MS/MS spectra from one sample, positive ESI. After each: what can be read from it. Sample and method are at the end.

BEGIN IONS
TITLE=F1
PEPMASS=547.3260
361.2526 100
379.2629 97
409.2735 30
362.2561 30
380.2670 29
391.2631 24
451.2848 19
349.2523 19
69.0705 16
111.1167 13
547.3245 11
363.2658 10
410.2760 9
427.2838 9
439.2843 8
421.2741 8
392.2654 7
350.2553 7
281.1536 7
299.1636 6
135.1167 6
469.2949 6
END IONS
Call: Low-mass fragments fit 135.1167 C10H15+, 111.1167 C8H15+. Observed at 536 s.

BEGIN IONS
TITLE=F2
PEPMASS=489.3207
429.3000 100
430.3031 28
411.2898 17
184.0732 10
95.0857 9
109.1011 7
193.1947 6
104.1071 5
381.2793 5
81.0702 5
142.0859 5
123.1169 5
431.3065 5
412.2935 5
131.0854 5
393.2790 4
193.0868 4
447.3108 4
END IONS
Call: Ion C29H45O6+, likely [M+H]+ of C29H44O6; structure open. Confidence 0.83. Observed at 536 s.
Annotated peaks: 81.0702 C6H9+; 95.0857 C7H11+; 109.1011 C8H13+; 123.1169 C9H15+; 131.0854 C10H11+; 184.0732 C9H12O4+•; 193.0868 C11H13O3+; 193.1947 C14H25+; 381.2793 C26H37O2+; 393.2790 C27H37O2+ loss of C2H8O4; 411.2898 C27H39O3+ loss of C2H6O3; 429.3000 C27H41O4+ loss of C2H4O2; 447.3108 C27H43O5+ loss of C2H2O

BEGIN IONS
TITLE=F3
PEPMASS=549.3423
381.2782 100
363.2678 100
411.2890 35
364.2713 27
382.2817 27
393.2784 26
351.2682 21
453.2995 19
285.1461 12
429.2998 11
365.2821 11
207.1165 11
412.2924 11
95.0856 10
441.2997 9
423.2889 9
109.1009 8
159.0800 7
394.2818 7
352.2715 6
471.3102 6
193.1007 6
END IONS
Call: Ion C31H49O8+, likely [M+H]+ of C31H48O8; structure open. Observed at 558 s.

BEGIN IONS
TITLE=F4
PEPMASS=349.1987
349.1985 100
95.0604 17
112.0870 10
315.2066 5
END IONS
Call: Ion formula probably C18H30NaO5+. This ion alone may not settle the call. Observed at 542 s.

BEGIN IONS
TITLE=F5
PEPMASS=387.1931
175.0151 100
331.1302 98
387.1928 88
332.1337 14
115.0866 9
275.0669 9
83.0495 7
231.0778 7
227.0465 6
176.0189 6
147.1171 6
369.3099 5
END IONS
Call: Ion formula probably C19H32O6P+. Confidence 0.66. Observed at 509 s.
Annotated peaks: 83.0495 C5H7O+; 147.1171 C11H15+; 175.0151 C6H8O4P+; 227.0465 C10H12O4P+; 231.0778 C10H16O4P+; 275.0669 C11H16O6P+; 331.1302 C15H24O6P+ loss of C4H8; 387.1928 precursor
Candidates for C19H31O6P [M+H]+, with the chance of each: CC(C)(C)c1ccc(OP2(=O)OCC(CO)(CO)CO2)c(C(C)(C)C)c1 (in silico) 0.18; not listed 0.82

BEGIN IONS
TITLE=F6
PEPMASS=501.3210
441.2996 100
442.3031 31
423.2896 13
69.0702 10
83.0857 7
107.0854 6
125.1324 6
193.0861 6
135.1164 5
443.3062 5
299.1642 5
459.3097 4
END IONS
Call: Ion C30H45O6+, likely [M+H]+ of C30H44O6; structure open. Confidence 0.81. Observed at 543 s.
Annotated peaks: 69.0702 C5H9+; 83.0857 C6H11+; 107.0854 C8H11+; 125.1324 C9H17+; 135.1164 C10H15+; 193.0861 C11H13O3+; 299.1642 C19H23O3+; 423.2896 C28H39O3+ loss of C2H6O3; 441.2996 C28H41O4+ loss of C2H4O2; 459.3097 C28H43O5+ loss of C2H2O

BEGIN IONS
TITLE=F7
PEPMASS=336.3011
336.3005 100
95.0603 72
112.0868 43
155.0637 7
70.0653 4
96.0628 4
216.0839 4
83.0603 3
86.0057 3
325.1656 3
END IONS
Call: Ion C20H38N3O+, likely [M+H]+ of C20H37N3O; structure open. A better scan would help confirm this. Confidence 0.83. Observed at 546 s.
Annotated peaks: 70.0653 C4H8N+; 83.0603 C4H7N2+; 95.0603 C5H7N2+; 112.0868 C5H10N3+; 336.3005 precursor

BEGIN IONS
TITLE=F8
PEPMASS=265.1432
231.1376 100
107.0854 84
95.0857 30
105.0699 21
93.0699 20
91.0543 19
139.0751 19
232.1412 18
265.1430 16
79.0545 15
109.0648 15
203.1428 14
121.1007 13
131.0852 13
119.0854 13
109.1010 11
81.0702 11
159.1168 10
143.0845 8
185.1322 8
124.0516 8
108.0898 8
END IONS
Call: Ion formula C15H21O4+; adduct and structure open. Confidence 1.00. Observed at 558 s.
Annotated peaks: 79.0545 C6H7+; 81.0702 C6H9+; 91.0543 C7H7+; 93.0699 C7H9+; 95.0857 C7H11+; 105.0699 C8H9+; 107.0854 C8H11+; 109.0648 C7H9O+; 109.1010 C8H13+; 119.0854 C9H11+; 121.1007 C9H13+; 131.0852 C10H11+; 139.0751 C8H11O2+; 143.0845 C11H11+; 159.1168 C12H15+; 185.1322 C14H17+ loss of CH4O4; 203.1428 C14H19O+ loss of CH2O3; 265.1430 precursor

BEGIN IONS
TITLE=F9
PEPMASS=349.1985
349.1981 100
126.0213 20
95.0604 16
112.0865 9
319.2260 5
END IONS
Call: Ion formula probably C18H30NaO5+. This ion alone may not settle the call. Observed at 545 s.

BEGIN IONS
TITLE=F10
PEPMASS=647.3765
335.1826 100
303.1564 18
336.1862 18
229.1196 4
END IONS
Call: Ion formula probably C34H56NaO10+. Confidence 0.86. Observed at 509 s.
Annotated peaks: 229.1196 C13H18NaO2+; 303.1564 C16H24NaO4+; 335.1826 C17H28NaO5+

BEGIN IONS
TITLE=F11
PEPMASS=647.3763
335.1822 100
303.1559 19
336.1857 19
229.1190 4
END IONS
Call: Ion formula probably C34H56NaO10+. Confidence 0.86. Observed at 510 s.
Annotated peaks: 229.1190 C13H18NaO2+; 303.1559 C16H24NaO4+; 335.1822 C17H28NaO5+

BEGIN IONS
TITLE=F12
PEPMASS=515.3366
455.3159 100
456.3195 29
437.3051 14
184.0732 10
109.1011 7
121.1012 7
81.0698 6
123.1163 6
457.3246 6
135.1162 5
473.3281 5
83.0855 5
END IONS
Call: Precursor loses C2H4O2 to 455.3159. Low-mass fragments fit 135.1162 C10H15+, 123.1163 C9H15+, 121.1012 C9H13+, 109.1011 C8H13+, 83.0855 C6H11+, 81.0698 C6H9+. Observed at 552 s.

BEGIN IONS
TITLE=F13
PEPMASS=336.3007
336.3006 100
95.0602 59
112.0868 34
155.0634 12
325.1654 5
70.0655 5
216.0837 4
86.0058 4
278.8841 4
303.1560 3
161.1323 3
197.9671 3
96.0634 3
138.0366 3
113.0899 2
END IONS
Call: Ion C20H38N3O+, likely [M+H]+ of C20H37N3O; structure open. A better scan would help confirm this. Confidence 0.83. Observed at 545 s.
Annotated peaks: 70.0655 C4H8N+; 95.0602 C5H7N2+; 112.0868 C5H10N3+; 161.1323 C12H17+; 336.3006 precursor

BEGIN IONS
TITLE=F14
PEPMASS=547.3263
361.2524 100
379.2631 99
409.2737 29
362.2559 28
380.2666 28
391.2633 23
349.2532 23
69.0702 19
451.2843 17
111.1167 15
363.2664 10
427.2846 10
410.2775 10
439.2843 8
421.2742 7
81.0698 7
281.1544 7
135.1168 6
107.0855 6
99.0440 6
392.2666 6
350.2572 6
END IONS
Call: Low-mass fragments fit 135.1168 C10H15+, 111.1167 C8H15+, 107.0855 C8H11+, 99.0440 C5H7O2+, 81.0698 C6H9+, 69.0702 C5H9+. Observed at 534 s.

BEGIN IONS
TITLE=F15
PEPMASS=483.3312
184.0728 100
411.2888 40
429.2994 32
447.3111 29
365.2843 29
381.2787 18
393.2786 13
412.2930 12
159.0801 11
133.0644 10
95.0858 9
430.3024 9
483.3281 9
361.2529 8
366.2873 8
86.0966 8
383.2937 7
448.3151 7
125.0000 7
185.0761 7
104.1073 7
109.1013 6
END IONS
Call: Precursor loses 3 H2O to 429.2994. Low-mass fragments fit 109.1013 C8H13+, 104.1073 C5H14NO+, 95.0858 C7H11+, 86.0966 C5H12N+. Observed at 534 s.

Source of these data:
Source: Verongula (sponge)
Sample metadata: extract: dichloromethane-methanol (1:1); method: C18 reversed phase, positive ESI, Bruker ImpactII Qq-TOF; material: frozen sponge tissue
Data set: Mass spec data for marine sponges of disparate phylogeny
Keywords: Marine sponge, Natural products
Repository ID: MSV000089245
